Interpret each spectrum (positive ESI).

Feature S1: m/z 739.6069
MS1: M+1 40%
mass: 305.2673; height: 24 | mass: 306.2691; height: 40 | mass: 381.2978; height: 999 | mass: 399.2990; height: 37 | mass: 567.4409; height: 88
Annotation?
Tentatively the lipid MG 18:0 (C21H42O4, [2M+Na]+). Another ion of the same compound would help confirm this. It comes off at 3.3 min. CE 30.
Annotated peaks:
381.2978 C21H42NaO4+

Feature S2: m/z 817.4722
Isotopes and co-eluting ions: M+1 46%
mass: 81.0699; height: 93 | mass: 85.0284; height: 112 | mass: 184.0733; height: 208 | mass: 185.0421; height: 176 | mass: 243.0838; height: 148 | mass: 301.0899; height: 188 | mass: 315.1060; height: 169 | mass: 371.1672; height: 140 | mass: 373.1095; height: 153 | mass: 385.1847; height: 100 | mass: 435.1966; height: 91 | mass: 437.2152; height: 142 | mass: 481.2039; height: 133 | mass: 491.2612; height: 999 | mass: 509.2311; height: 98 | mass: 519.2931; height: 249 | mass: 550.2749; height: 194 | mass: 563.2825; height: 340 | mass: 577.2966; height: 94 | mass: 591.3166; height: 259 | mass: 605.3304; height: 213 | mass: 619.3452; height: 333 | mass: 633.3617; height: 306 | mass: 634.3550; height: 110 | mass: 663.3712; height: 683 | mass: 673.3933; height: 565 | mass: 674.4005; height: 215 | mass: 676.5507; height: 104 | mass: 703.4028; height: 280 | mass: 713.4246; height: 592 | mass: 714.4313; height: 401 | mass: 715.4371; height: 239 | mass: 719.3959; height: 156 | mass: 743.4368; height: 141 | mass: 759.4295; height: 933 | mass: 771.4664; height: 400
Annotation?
Mass differences fit CH2O2 to 771.4664. Low-mass fragments fit 85.0284 C4H5O2+, 81.0699 C6H9+. No confident formula. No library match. It comes off at 3.3 min. CE 30.

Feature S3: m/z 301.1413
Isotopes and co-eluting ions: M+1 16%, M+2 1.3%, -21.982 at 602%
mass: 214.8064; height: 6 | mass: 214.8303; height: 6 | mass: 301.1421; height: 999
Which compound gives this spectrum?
Ion formula C16H22NaO4+; adduct and structure open. Another ion of the same compound would help confirm this. It comes off at 3.3 min. CE 30.

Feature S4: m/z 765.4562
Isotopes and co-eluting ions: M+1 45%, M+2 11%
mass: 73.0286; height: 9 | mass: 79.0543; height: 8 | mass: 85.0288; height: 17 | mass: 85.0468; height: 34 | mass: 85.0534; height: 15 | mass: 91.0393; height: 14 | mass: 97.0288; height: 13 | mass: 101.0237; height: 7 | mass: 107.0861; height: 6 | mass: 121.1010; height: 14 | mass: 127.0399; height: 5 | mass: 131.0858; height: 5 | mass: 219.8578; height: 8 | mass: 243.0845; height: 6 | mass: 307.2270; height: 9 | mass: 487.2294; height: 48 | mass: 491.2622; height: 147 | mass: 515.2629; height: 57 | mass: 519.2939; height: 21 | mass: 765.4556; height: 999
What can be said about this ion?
Low-mass fragments fit 121.1010 C9H13+, 97.0288 C5H5O2+, 91.0393 C3H7O3+, 85.0288 C4H5O2+, 79.0543 C6H7+, 73.0286 C3H5O2+. No confident formula. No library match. It comes off at 3.4 min. CE 30.

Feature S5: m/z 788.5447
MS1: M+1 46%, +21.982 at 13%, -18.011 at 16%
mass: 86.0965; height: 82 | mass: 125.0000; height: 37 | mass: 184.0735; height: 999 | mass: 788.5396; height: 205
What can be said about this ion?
Likely the lipid PS 36:2 (C42H78NO10P, [M+H]+). It comes off at 3.4 min. CE 30.
Annotated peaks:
788.5396 C42H79NO10P+ (precursor)
184.0735 C5H15NO4P+
86.0965 C5H12N+

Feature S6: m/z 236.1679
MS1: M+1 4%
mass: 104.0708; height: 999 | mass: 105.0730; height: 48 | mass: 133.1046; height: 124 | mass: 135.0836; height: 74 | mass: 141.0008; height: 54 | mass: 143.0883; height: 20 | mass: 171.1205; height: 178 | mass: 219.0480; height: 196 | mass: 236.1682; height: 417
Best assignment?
Ranked ion formulas (unconfirmed): C11H26NO2S+ (score 0.82, explains 70%). Top candidate: [M+H]+ of C11H25NO2S. Under C11H26NO2S+: fragment formulas: 171.1205 C10H19S+, 135.0836 C6H15OS+, 133.1046 C7H17S+, 104.0708 C4H10NO2+. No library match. It comes off at 3.4 min. CE 30.

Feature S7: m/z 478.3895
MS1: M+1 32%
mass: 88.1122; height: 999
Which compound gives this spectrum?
Tentative composition C29H52NO4+. It comes off at 3.4 min. CE 30.
Annotated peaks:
88.1122 C5H14N+

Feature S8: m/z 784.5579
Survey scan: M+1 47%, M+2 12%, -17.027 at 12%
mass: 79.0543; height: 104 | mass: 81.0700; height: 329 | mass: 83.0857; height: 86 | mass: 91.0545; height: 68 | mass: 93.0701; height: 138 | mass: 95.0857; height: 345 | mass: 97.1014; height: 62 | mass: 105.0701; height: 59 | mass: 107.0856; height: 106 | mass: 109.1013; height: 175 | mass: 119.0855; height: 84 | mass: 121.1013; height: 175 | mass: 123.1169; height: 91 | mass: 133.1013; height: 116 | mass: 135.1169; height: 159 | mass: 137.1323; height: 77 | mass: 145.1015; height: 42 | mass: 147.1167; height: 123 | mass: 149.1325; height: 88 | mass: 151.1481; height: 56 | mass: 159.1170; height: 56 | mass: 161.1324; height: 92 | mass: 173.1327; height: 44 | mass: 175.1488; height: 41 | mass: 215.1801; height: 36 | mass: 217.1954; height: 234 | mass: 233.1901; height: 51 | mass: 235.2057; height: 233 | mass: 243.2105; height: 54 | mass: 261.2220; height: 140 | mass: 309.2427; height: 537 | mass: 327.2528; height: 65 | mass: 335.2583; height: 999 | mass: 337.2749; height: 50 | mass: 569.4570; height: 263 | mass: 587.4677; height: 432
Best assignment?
Low-mass fragments fit 161.1324 C12H17+, 159.1170 C12H15+, 151.1481 C11H19+, 149.1325 C11H17+, 147.1167 C11H15+, 137.1323 C10H17+, 135.1169 C10H15+, 133.1013 C10H13+, 123.1169 C9H15+, 121.1013 C9H13+, 119.0855 C9H11+, 109.1013 C8H13+, 107.0856 C8H11+, 105.0701 C8H9+, 97.1014 C7H13+, 95.0857 C7H11+, 93.0701 C7H9+, 91.0545 C7H7+, 83.0857 C6H11+, 81.0700 C6H9+, 79.0543 C6H7+. No confident formula. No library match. It comes off at 3.4 min. CE 30.

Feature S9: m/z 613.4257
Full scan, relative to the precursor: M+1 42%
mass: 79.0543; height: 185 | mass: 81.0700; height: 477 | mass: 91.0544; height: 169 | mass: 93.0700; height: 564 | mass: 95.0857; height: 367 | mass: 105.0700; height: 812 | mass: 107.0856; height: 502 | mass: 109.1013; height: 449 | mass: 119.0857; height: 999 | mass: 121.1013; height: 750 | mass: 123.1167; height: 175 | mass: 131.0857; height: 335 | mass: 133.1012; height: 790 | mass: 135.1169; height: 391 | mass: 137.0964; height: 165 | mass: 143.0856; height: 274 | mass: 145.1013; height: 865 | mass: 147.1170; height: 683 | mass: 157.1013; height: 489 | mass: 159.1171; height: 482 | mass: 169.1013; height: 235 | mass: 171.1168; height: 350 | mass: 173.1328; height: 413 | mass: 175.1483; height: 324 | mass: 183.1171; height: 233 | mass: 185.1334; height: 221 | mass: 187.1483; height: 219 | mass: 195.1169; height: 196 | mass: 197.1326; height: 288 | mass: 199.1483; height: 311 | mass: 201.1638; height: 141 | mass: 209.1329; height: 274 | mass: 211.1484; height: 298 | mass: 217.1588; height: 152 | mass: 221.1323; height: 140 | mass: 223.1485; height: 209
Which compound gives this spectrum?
Tentative composition C41H57O4+. It comes off at 3.4 min. CE 30.
Annotated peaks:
223.1485 C17H19+
221.1323 C17H17+
217.1588 C15H21O+
211.1484 C16H19+
209.1329 C16H17+
201.1638 C15H21+
199.1483 C15H19+
197.1326 C15H17+
195.1169 C15H15+
187.1483 C14H19+
185.1334 C14H17+
183.1171 C14H15+
175.1483 C13H19+
173.1328 C13H17+
171.1168 C13H15+
169.1013 C13H13+
159.1171 C12H15+
157.1013 C12H13+
147.1170 C11H15+
145.1013 C11H13+
143.0856 C11H11+
137.0964 C9H13O+
135.1169 C10H15+
133.1012 C10H13+
131.0857 C10H11+
123.1167 C9H15+
121.1013 C9H13+
119.0857 C9H11+
109.1013 C8H13+
107.0856 C8H11+
105.0700 C8H9+
95.0857 C7H11+
93.0700 C7H9+
91.0544 C7H7+
81.0700 C6H9+
79.0543 C6H7+

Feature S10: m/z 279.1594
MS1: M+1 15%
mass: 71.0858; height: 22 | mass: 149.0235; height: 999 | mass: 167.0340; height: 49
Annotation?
[M+H]+ of C16H22O4; best candidate, uncertain: MEHP, CCCCC(CC)COC(=O)c1ccccc1C(=O)O. Likely class: Benzene and substituted derivatives. It comes off at 3.5 min. CE 30.
Annotated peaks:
167.0340 C8H7O4+
149.0235 C8H5O3+
Possible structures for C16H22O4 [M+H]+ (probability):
66% MEHP, CCCCC(CC)COC(=O)c1ccccc1C(=O)O
4% Octyl hydrogen phthalate, CCCCCCCCOC(=O)c1ccccc1C(=O)O
30% not listed

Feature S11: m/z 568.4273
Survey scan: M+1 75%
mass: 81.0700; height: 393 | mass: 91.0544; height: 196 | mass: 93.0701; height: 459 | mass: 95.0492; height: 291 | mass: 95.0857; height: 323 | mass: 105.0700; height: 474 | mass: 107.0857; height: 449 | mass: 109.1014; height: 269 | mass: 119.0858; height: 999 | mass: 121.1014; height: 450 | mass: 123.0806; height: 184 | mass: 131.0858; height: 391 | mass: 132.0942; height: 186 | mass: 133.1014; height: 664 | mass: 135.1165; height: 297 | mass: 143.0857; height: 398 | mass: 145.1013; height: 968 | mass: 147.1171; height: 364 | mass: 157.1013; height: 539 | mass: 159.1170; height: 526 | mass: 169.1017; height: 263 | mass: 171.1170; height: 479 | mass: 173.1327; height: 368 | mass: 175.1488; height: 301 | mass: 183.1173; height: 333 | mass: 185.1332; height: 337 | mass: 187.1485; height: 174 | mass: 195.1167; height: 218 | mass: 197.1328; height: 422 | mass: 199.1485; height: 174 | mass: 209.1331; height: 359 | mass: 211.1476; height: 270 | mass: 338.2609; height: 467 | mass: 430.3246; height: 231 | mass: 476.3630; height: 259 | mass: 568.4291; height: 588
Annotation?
Low-mass fragments fit 173.1327 C13H17+, 171.1170 C13H15+, 169.1017 C13H13+, 159.1170 C12H15+, 157.1013 C12H13+, 147.1171 C11H15+, 145.1013 C11H13+, 143.0857 C11H11+, 133.1014 C10H13+, 131.0858 C10H11+, 123.0806 C8H11O+, 121.1014 C9H13+, 119.0858 C9H11+, 109.1014 C8H13+, 107.0857 C8H11+, 105.0700 C8H9+, 95.0857 C7H11+, 95.0492 C6H7O+, 93.0701 C7H9+, 91.0544 C7H7+, 81.0700 C6H9+. Ranked ion formulas (unconfirmed): C38H54N3O+ (score 0.35, explains 100%). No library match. It comes off at 3.5 min. CE 30.

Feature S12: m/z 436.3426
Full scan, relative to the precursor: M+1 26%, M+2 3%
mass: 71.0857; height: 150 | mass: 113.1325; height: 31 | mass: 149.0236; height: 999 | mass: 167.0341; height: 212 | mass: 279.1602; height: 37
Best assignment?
Likely formula C26H42O4 ([M+NH4]+, ion C26H46NO4+). Likely class: Benzene and substituted derivatives. It comes off at 3.5 min. CE 30.
Annotated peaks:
167.0341 C8H7O4+
149.0236 C8H5O3+
71.0857 C5H11+
Possible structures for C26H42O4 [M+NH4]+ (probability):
11% Dinonyl phthalate, CCCCCCCCCOC(=O)c1ccccc1C(=O)OCCCCCCCCC
5% Octyl decyl phthalate, CCCCCCCCCCOC(=O)c1ccccc1C(=O)OCCCCCCCC
4% 1-O-heptyl 2-O-undecyl benzene-1,2-dicarboxylate, CCCCCCCCCCCOC(=O)c1ccccc1C(=O)OCCCCCCC
3% bis(2-ethylheptyl) benzene-1,2-dicarboxylate, CCCCCC(CC)COC(=O)c1ccccc1C(=O)OCC(CC)CCCCC
77% not listed

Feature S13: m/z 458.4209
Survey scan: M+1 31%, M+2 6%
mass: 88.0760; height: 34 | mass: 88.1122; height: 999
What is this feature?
Ion formula C27H56NO4+; adduct and structure open. It comes off at 3.5 min. CE 30.
Annotated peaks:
88.1122 C5H14N+

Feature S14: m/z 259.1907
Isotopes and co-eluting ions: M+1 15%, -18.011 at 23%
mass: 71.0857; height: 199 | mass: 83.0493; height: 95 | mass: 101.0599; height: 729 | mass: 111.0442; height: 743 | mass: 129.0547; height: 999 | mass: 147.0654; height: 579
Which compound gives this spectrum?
Likely Mono(2-ethylhexyl) adipate, CCCCC(CC)COC(=O)CCCCC(=O)O or a close isomer (C14H26O4, [M+H]+). Likely class: Fatty Acyls. It comes off at 3.5 min. CE 30.
Annotated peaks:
147.0654 C6H11O4+
129.0547 C6H9O3+
111.0442 C6H7O2+
101.0599 C5H9O2+
83.0493 C5H7O+
71.0857 C5H11+
Possible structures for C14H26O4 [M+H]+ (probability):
40% Mono(2-ethylhexyl) adipate, CCCCC(CC)COC(=O)CCCCC(=O)O
4% Diisobutyl adipate, CC(C)COC(=O)CCCCC(=O)OCC(C)C
56% not listed

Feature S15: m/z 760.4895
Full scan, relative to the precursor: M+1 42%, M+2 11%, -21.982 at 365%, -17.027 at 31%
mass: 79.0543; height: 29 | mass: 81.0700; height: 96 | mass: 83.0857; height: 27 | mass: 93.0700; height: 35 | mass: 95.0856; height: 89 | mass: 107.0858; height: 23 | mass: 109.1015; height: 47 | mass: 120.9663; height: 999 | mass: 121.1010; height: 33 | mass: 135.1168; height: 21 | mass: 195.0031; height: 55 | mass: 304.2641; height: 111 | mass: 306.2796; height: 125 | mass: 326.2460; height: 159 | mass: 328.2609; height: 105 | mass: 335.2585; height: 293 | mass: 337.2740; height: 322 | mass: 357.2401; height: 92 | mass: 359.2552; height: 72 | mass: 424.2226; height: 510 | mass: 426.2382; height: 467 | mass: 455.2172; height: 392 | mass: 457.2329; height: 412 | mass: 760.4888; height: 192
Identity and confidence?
Ion formula C41H72NNaO8P+; adduct and structure open. Likely class: Glycerophospholipids. It comes off at 3.5 min. CE 30.
Annotated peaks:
760.4888 C41H72NNaO8P+ (precursor)
457.2329 C21H39NaO7P+
455.2172 C21H37NaO7P+
426.2382 C20H38NNaO5P+
424.2226 C20H36NNaO5P+
359.2552 C21H36NaO3+
337.2740 C21H37O3+
335.2585 C21H35O3+
328.2609 C20H35NNaO+
306.2796 C20H36NO+
304.2641 C20H34NO+
195.0031 C3H9NaO6P+
109.1015 C8H13+
95.0856 C7H11+
81.0700 C6H9+

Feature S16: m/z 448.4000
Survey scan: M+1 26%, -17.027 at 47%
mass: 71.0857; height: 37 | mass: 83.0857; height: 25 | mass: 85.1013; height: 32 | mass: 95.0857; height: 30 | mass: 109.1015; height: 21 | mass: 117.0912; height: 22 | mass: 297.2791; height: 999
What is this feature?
Likely formula C25H50O5 ([M+NH4]+, ion C25H54NO5+). Much of the strong signal is not assigned to this ion. It comes off at 3.6 min. CE 30.

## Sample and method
Species: Arabidopsis thaliana
Acquired on: Thermo Q Exactive HF hybrid Orbitrap
Material: plant tissue
Method: lipidomics, CSH C18, positive mode
Study: Arabidopsis Nit1 knockout metabolomics
